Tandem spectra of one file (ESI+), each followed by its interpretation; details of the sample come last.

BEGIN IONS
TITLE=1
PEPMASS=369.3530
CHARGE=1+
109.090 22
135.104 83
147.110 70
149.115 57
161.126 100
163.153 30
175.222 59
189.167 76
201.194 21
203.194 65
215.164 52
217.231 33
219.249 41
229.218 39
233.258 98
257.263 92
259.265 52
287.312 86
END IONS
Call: Ion formula C27H45+; adduct and structure open. This scan alone may not settle the call. Much of the strong signal is not assigned to this ion. Elutes at 29.8 min.

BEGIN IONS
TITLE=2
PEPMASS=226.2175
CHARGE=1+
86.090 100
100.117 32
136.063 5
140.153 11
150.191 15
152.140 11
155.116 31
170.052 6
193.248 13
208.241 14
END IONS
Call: Tentative composition C14H28NO+. This scan alone may not settle the call. Much of the strong signal is not assigned to this ion. Elutes at 29.4 min.

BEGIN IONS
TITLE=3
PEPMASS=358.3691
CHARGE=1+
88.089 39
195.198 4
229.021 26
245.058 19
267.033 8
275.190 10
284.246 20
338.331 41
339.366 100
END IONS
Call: Tentative composition C22H48NO2+. Elutes at 29.5 min.

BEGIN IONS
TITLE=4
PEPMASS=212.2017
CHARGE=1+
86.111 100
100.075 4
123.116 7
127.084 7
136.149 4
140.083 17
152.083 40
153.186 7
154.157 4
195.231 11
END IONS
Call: Tentative composition C13H26NO+. This scan alone may not settle the call. Much of the strong signal is not assigned to this ion. Elutes at 29.7 min.

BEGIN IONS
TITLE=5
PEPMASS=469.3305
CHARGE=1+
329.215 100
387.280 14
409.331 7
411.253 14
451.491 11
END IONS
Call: Tentative composition C28H46NaO4+. Much of the strong signal is not assigned to this ion. Elutes at 29.9 min.

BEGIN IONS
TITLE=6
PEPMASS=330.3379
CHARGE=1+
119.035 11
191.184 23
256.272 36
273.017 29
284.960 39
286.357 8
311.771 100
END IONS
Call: Tentative composition C20H44NO2+. Much of the strong signal is not assigned to this ion. Elutes at 29.8 min.

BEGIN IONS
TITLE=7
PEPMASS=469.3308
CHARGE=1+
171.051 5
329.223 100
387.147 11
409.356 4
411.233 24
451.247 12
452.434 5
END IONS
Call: Tentative composition C28H46NaO4+. This scan alone may not settle the call. Much of the strong signal is not assigned to this ion. Elutes at 29.7 min.

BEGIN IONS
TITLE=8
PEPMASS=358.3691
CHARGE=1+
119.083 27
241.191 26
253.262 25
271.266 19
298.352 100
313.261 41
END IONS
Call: Ion formula C22H48NO2+; adduct and structure open. Much of the strong signal is not assigned to this ion. Elutes at 29.9 min.

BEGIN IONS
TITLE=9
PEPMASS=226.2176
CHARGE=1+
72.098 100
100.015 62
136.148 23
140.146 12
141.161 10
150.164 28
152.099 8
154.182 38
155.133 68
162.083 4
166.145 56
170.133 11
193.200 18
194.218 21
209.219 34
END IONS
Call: Tentative composition C14H28NO+. This scan alone may not settle the call. Much of the strong signal is not assigned to this ion. Elutes at 29.8 min.

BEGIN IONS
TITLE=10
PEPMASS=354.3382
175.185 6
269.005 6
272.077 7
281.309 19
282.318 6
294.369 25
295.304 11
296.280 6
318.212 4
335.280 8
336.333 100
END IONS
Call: Likely formula C22H43NO2 ([M+H]+, ion C22H44NO2+). Much of the strong signal is not assigned to this ion. Elutes at 29.8 min.

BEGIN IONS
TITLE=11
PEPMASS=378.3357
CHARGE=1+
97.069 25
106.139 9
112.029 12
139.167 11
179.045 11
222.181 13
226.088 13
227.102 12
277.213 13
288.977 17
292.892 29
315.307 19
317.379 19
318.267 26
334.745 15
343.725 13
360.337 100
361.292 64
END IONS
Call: Tentative composition C22H45NNaO2+. Another ion of the same compound would help confirm this. Much of the strong signal is not assigned to this ion. Elutes at 29.8 min.

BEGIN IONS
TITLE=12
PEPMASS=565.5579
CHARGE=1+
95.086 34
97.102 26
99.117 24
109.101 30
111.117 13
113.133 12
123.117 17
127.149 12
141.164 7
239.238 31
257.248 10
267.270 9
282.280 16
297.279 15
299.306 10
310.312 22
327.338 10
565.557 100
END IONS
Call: Ranked ion formulas (unconfirmed): C37H73O3+ (score 0.69, explains 70%). The first would be C37H72O3 as [M+H]+. If C37H73O3+: fragment formulas: 297.279 C19H37O2+, 267.270 C18H35O+, 257.248 C16H33O2+, 239.238 C16H31O+, 141.164 C10H21+, 127.149 C9H19+, 123.117 C9H15+, 113.133 C8H17+, 111.117 C8H15+, 109.101 C8H13+, 99.117 C7H15+, 97.102 C7H13+, 95.086 C7H11+. Elutes at 29.5 min.

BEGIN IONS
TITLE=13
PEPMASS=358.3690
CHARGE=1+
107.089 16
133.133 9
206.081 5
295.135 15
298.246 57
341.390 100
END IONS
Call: Tentative composition C22H48NO2+. Elutes at 29.4 min.

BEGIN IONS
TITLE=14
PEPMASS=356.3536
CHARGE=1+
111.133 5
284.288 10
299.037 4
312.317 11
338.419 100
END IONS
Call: Ion formula C22H46NO2+; adduct and structure open. Much of the strong signal is not assigned to this ion. Elutes at 29.5 min.

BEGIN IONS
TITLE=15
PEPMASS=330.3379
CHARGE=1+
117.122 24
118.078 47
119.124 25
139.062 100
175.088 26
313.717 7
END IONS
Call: Tentative composition C20H44NO2+. Elutes at 29.5 min.

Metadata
Organism: Homo sapiens
MS platform: LTQ Orbitrap Velos
Sample: time: 48 h; material: cells; treatment: viral protein NSP11 plasmid; strain: HEK293T
Study: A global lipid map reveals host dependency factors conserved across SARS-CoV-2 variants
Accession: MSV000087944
